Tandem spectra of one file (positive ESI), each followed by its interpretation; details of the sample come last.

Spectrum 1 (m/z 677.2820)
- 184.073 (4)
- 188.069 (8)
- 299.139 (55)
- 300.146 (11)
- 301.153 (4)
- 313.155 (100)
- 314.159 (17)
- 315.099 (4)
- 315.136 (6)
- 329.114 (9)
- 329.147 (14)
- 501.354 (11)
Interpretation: Not annotated. Observed at 347 s.

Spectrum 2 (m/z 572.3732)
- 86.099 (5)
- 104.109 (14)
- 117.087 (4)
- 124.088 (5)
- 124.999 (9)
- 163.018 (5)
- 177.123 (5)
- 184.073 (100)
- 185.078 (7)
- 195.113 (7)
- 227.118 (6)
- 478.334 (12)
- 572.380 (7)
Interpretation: Tentatively the lipid LPC 22:4 (C30H54NO7P, [M+H]+). Estimated probability 0.51. Observed at 410 s.
Assigned peaks: 124.999 C2H6O4P+ | 195.113 C8H20O3P+

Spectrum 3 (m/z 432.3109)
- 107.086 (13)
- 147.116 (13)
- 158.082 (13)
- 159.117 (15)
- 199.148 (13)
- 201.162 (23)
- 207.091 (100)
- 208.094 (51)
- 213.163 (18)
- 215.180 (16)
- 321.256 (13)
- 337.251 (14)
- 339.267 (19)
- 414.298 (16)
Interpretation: Likely Glycoursodeoxycholic acid, CC(CCC(=O)NCC(=O)O)C1CCC2C3C(O)CC4CC(O)CCC4(C)C3CCC12C or a close isomer (C26H43NO5, [M+H-H2O]+). Estimated probability 0.75. Observed at 286 s.
Possible structures for C26H43NO5 [M+H-H2O]+ (probability): Glycoursodeoxycholic acid, CC(CCC(=O)NCC(=O)O)C1CCC2C3C(O)CC4CC(O)CCC4(C)C3CCC12C, p=0.07 | glycodeoxycholic acid, CC(CCC(=O)NCC(=O)O)C1CCC2C3CCC4CC(O)CCC4(C)C3CC(O)C12C, p=0.04 | not listed, p=0.89
Assigned peaks: 107.086 C8H11+ | 147.116 C11H15+ | 158.082 C7H12NO3+ | 159.117 C12H15+ | 199.148 C15H19+ | 201.162 C15H21+ | 213.163 C16H21+ | 215.180 C16H23+ | 321.256 C24H33+ (C2H9NO4 lost) | 337.251 C24H33O+ (C2H9NO3 lost) | 339.267 C24H35O+ (C2H7NO3 lost) | 414.298 C26H40NO3+ (H2O lost)

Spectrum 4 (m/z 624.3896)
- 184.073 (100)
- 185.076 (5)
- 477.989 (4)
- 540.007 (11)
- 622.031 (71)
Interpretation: Tentatively the lipid PC 22:1;O2 (C30H58NO10P, [M+H]+). Estimated probability 0.71. Observed at 432 s.

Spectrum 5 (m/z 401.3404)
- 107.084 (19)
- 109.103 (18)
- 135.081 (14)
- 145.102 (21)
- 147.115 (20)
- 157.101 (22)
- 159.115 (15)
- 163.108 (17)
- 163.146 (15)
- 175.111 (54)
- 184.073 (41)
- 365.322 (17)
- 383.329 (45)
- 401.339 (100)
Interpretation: Precursor loses H2O to 383.329, 2 H2O to 365.322. Observed at 526 s.

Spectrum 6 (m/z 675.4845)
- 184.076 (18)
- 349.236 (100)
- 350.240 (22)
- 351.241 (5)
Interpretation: Best ion formula, uncertain: C38H68NaO8+. Estimated probability 0.64. Observed at 401 s.

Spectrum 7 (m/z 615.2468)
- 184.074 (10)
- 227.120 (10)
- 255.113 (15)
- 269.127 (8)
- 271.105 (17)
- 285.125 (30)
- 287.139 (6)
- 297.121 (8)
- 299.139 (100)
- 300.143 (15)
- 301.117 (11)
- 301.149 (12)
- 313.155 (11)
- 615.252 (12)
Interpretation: Best ion formula, uncertain: C33H35N4O8+. Estimated probability 0.52. Observed at 344 s.
Assigned peaks: 227.120 C14H15N2O+ | 255.113 C15H15N2O2+ | 287.139 C16H19N2O3+ | 301.149 C12H21N4O5+

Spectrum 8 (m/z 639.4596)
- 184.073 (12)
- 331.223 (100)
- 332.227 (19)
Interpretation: Best ion formula, uncertain: C38H64NaO6+. Estimated probability 0.84. Observed at 452 s.

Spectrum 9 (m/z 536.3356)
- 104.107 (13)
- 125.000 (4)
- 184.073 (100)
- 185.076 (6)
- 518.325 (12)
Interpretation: Tentatively the lipid LPC 18:2;O (C26H50NO8P, [M+H]+). Estimated probability 0.93. Observed at 316 s.
Assigned peaks: 104.107 C5H14NO+ | 125.000 C2H6O4P+ | 518.325 C26H49NO7P+ (H2O lost)

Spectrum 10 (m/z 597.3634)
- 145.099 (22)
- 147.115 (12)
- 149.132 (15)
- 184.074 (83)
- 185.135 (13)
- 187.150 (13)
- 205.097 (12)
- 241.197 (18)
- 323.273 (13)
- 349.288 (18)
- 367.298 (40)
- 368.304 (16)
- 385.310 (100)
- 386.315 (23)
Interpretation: Unassigned. Observed at 284 s.

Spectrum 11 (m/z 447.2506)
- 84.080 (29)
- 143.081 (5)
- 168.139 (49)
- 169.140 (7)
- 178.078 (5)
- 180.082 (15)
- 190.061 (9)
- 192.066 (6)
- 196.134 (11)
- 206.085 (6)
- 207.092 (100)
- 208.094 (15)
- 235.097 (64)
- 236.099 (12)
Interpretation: Likely CCCCC(=O)NC1(C(=O)NCc2ccc(-c3ccccc3-c3nn[nH]n3)cc2)CCCC1 (C25H30N6O2, [M+H]+). Likely class: Benzene and substituted derivatives. Estimated probability 0.73. Observed at 297 s.
Possible structures for C25H30N6O2 [M+H]+ (probability): CCCCC(=O)NC1(C(=O)NCc2ccc(-c3ccccc3-c3nn[nH]n3)cc2)CCCC1, p=0.73 | not listed, p=0.27
Assigned peaks: 84.080 C5H10N+ | 143.081 C6H11N2O2+ | 168.139 C10H18NO+ | 180.082 C13H10N+ | 190.061 C9H8N3O2+ | 196.134 C11H18NO2+ | 207.092 C14H11N2+ | 235.097 C14H11N4+

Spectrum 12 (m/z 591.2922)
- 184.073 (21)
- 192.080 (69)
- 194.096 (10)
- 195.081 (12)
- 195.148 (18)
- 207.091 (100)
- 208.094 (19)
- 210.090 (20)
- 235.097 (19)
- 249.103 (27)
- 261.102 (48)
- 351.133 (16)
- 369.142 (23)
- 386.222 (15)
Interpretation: Tentatively CCCCC1=NC2(CCCC2)C(=O)N1Cc1ccc(-c2ccccc2-c2nnn(C3OC(CO)C(O)C(O)C3O)n2)cc1 (C31H38N6O6, [M+H]+). Likely class: Benzene and substituted derivatives. Estimated probability 0.60. Observed at 269 s.
Possible structures for C31H38N6O6 [M+H]+ (probability): CCCCC1=NC2(CCCC2)C(=O)N1Cc1ccc(-c2ccccc2-c2nnn(C3OC(CO)C(O)C(O)C3O)n2)cc1, p=0.60 | not listed, p=0.40
Assigned peaks: 192.080 C14H10N+ | 194.096 C14H12N+ | 195.081 C14H11O+ | 195.148 C11H19N2O+ | 207.091 C14H11N2+ | 210.090 C14H12NO+ | 249.103 C16H13N2O+ | 261.102 C17H13N2O+

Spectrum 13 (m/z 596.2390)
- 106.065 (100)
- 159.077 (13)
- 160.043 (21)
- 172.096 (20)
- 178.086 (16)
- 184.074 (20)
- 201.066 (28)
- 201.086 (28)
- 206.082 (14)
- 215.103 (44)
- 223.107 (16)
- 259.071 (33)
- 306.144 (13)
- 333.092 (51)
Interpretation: Fragments with one fitting formula: 106.065 C7H8N+. Observed at 271 s.

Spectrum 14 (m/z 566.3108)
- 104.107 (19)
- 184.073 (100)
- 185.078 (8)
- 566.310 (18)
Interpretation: Best ion formula, uncertain: C26H49NO10P+. Estimated probability 0.63. Observed at 294 s.
Assigned peaks: 104.107 C5H14NO+ | 566.310 C26H49NO10P+ precursor

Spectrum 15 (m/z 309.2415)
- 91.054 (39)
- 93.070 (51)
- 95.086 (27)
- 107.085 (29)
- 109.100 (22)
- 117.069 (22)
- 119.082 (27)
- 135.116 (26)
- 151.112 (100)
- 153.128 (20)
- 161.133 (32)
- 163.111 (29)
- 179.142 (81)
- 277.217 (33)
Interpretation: Composition C19H33O3+; not identified further. A better scan would help confirm this. Estimated probability 0.98. Observed at 452 s.
Assigned peaks: 91.054 C7H7+ | 93.070 C7H9+ | 95.086 C7H11+ | 107.085 C8H11+ | 109.100 C8H13+ | 117.069 C9H9+ (C10H24O3 lost) | 135.116 C10H15+ (C9H18O3 lost) | 151.112 C10H15O+ (C9H18O2 lost) | 153.128 C10H17O+ (C9H16O2 lost) | 161.133 C12H17+ (C7H16O3 lost) | 163.111 C11H15O+ (C8H18O2 lost) | 179.142 C12H19O+ (C7H14O2 lost) | 277.217 C18H29O2+ (CH4O lost)

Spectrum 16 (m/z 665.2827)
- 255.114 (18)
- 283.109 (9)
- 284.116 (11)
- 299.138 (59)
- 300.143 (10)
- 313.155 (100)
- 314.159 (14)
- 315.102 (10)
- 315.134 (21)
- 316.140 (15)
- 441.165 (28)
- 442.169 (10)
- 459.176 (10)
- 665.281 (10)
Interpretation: Not annotated. Observed at 326 s.

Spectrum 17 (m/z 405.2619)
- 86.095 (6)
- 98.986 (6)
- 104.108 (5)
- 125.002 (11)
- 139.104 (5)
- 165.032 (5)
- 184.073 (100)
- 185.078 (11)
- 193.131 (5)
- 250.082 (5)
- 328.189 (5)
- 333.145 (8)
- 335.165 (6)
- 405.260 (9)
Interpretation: Fragments with one fitting formula: 104.108 C5H14NO+, 86.095 C5H12N+. Observed at 390 s.

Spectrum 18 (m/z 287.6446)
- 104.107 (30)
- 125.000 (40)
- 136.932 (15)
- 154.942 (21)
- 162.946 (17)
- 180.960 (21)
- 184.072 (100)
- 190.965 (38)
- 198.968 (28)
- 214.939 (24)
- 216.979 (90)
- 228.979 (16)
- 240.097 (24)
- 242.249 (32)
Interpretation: No confident match or formula. Observed at 317 s.

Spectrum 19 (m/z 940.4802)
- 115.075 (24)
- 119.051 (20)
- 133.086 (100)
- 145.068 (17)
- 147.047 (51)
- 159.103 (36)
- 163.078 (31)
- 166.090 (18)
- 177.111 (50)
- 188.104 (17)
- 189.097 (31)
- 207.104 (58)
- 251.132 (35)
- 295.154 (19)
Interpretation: No confident match or formula. Observed at 556 s.

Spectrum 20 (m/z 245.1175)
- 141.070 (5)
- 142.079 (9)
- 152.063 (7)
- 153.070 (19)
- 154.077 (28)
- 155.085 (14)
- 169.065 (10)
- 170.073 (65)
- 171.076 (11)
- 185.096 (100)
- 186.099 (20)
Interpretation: Likely methyl (2S)-2-(6-methoxynaphthalen-2-yl)propanoate, COC(=O)C(C)c1ccc2cc(OC)ccc2c1 (C15H16O3, [M+H]+). Likely class: Naphthalenes. Estimated probability 0.73. Observed at 352 s.
Possible structures for C15H16O3 [M+H]+ (probability): methyl (2S)-2-(6-methoxynaphthalen-2-yl)propanoate, COC(=O)C(C)c1ccc2cc(OC)ccc2c1, p=0.73 | not listed, p=0.27
Assigned peaks: 141.070 C11H9+ (C4H8O3 lost) | 153.070 C12H9+ (C3H8O3 lost) | 155.085 C12H11+ (C3H6O3 lost) | 169.065 C12H9O+ (C3H8O2 lost) | 185.096 C13H13O+ (C2H4O2 lost)

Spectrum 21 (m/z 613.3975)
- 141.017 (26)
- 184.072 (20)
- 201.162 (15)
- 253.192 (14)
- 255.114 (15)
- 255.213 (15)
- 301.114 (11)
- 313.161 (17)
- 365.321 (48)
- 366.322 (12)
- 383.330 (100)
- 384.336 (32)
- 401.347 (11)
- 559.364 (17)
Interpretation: Best ion formula, uncertain: C33H57O10+. Estimated probability 0.64. Observed at 331 s.
Possible structures for C33H56O10 [M+H]+ (probability): cholestane-3,7,12,25-tetrol-3-glucuronide, CC(CCCC(C)(C)O)C1CCC2C3C(O)CC4CC(OC5OC(C(=O)O)C(O)C(O)C5O)CCC4(C)C3CC(O)C12C, p=0.39 | not listed, p=0.61
Assigned peaks: 141.017 C6H5O4+ | 201.162 C15H21+ | 253.192 C19H25+ | 255.114 C20H15+ | 255.213 C19H27+ | 301.114 C10H21O10+ | 383.330 C27H43O+ | 559.364 C33H51O7+ (3 H2O lost)

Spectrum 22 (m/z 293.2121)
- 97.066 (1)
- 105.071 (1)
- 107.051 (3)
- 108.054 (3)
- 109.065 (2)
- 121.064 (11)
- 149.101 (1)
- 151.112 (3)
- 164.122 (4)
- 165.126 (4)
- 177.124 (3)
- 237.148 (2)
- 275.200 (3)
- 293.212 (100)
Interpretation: Best ion formula, uncertain: C18H29O3+. Estimated probability 0.77. Observed at 423 s.
Assigned peaks: 97.066 C6H9O+ (C12H20O2 lost) | 105.071 C8H9+ (C10H20O3 lost) | 107.051 C7H7O+ (C11H22O2 lost) | 109.065 C7H9O+ (C11H20O2 lost) | 121.064 C8H9O+ (C10H20O2 lost) | 151.112 C10H15O+ (C8H14O2 lost) | 165.126 C11H17O+ (C7H12O2 lost) | 237.148 C14H21O3+ (C4H8 lost) | 275.200 C18H27O2+ (H2O lost) | 293.212 C18H29O3+ precursor

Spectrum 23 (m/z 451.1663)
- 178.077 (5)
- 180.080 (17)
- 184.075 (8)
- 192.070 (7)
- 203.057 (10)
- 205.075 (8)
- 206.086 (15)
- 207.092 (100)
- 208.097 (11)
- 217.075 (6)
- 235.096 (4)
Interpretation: Best ion formula, uncertain: C23H24ClN6O2+. Estimated probability 0.87. Observed at 346 s.
Assigned peaks: 180.080 C13H10N+

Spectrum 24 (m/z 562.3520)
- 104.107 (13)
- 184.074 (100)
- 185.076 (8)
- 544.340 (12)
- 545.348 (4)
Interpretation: Probably PC 20:2, C28H52NO8P, as [M+H]+. Estimated probability 0.80. Observed at 339 s.
Assigned peaks: 104.107 C5H14NO+ | 544.340 C28H51NO7P+ (H2O lost)

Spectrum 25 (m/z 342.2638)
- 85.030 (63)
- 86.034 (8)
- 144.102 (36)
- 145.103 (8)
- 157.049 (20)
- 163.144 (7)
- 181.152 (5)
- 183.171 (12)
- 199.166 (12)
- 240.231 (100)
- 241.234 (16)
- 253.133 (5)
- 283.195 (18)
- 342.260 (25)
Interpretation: Best ion formula, uncertain: C19H36NO4+. A better scan would help confirm this. Estimated probability 0.68. Observed at 312 s.
Assigned peaks: 85.030 C4H5O2+ | 144.102 C7H14NO2+ (C12H22O2 lost) | 157.049 C7H9O4+ (C12H27N lost) | 240.231 C15H30NO+ (C4H6O3 lost) | 342.260 C19H36NO4+ precursor

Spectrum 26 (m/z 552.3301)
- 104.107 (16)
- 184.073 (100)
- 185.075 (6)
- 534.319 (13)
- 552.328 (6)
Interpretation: Tentatively the lipid LPC 18:2;O2 (C26H50NO9P, [M+H]+). Estimated probability 0.75. Observed at 278 s.
Assigned peaks: 104.107 C5H14NO+ | 534.319 C26H49NO8P+ (H2O lost) | 552.328 C26H51NO9P+ precursor

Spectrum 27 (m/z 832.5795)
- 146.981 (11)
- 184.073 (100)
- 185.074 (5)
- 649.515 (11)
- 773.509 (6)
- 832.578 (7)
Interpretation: Best ion formula, uncertain: C46H84NNaO8P+. Estimated probability 0.61. Observed at 501 s.
Assigned peaks: 146.981 C2H5NaO4P+ | 773.509 C43H75NaO8P+ (C3H9N lost) | 832.578 C46H84NNaO8P+ precursor

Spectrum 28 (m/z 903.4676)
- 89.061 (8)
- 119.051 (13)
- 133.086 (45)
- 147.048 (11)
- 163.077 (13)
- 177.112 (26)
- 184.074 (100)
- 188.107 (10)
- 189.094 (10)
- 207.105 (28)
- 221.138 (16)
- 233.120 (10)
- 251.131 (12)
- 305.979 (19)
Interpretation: Fragments with one fitting formula: 89.061 C4H9O2+. Observed at 525 s.

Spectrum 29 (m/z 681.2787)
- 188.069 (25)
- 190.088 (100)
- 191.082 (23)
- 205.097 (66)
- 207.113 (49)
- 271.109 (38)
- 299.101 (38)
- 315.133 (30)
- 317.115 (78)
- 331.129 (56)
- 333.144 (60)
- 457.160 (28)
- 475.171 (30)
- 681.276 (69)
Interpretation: No annotation. Observed at 278 s.

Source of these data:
Sample origin: Homo sapiens
Instrument: maXis
Study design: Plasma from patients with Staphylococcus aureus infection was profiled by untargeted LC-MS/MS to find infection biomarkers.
Material: plasma
Project: S aureus infection biomarkers
Repository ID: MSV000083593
